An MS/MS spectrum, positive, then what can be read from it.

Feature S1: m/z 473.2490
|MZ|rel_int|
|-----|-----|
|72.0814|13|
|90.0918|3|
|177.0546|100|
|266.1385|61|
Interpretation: Low-mass fragments fit 72.0814 C4H10N+. Ranked ion formulas (unconfirmed): C22H37N2O9+, score 0.37. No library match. Retention time: 3.4 min.

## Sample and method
Species: Brassica juncea
Instrument: Orbitrap Fusion
Material: stem
Setting: botanical garden, adult live plants
Project: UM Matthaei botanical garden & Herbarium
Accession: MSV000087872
